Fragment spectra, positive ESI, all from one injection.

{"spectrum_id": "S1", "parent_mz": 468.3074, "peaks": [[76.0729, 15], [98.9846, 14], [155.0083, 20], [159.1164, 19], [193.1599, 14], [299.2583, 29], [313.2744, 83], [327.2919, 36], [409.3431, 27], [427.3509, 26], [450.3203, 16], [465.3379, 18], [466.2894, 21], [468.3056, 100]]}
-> Tentative composition C22H47NO7P+. This scan alone may not settle the call. Retention time: 455 s.

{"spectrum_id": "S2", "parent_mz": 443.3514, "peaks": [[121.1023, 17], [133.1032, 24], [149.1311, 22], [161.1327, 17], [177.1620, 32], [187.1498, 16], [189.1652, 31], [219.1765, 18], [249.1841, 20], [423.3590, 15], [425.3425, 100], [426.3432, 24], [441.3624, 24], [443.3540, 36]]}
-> The ion is C29H47O3+. This scan alone may not settle the call. Retention time: 450 s.

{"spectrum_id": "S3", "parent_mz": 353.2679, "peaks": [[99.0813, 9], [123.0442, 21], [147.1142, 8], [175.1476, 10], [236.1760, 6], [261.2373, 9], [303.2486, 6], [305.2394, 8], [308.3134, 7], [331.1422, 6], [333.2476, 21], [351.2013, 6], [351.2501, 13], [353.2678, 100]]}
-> Tentative composition C21H37O4+. This scan alone may not settle the call. Retention time: 450 s.

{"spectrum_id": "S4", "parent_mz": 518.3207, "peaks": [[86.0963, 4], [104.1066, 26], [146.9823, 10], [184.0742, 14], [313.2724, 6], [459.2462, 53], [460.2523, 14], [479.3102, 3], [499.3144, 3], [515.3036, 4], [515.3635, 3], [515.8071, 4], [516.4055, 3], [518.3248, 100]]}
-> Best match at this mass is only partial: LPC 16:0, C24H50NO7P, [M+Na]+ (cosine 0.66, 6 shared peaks). Formula: undetermined. Precursor loses C3H9N to 459.2462. Low-mass fragments fit 104.1066 C5H14NO+, 86.0963 C5H12N+. Retention time: 452 s.

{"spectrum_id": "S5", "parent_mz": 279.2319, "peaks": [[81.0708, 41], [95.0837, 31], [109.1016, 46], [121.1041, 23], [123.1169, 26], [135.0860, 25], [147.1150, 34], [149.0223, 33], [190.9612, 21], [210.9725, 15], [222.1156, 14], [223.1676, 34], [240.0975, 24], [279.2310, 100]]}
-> The ion is C18H31O2+. Retention time: 453 s.

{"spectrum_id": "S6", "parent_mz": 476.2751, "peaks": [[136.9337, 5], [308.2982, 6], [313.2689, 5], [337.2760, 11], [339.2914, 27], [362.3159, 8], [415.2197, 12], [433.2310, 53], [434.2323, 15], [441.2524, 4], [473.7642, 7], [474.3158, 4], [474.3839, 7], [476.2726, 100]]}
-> Probably LPE 16:0, C21H44NO7P, as [M+Na]+. Retention time: 449 s.

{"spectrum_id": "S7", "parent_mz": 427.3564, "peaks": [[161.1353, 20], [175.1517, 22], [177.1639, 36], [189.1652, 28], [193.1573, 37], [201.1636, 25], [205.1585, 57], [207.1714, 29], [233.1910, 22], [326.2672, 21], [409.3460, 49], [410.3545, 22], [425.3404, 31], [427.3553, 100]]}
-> The ion is C29H47O2+. This scan alone may not settle the call. Retention time: 454 s.

{"spectrum_id": "S8", "parent_mz": 546.3542, "peaks": [[86.0951, 3], [104.1074, 27, "C5H14NO+"], [124.9992, 8, "C2H6O4P+"], [146.9821, 4], [166.0649, 4], [184.0740, 100, "C5H15NO4P+"], [185.0744, 4], [339.2848, 3], [485.2554, 2], [528.3581, 5], [543.3311, 4], [544.3356, 16], [544.4035, 3], [546.3536, 93, "precursor"]]}
-> Tentatively the lipid LPC 20:3 (C28H52NO7P, [M+H]+). (p = 0.70). Retention time: 454 s.

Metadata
Sample origin: Mus musculus
Acquired on: maXis
Run details: time: 2-3 months; treatment: normal chow diet; strain: FVB; method: reverse phase C18, ESI positive, maXis Impact HD; extract: ethanol-water (9:1); material: feces; antibiotics: none
Title: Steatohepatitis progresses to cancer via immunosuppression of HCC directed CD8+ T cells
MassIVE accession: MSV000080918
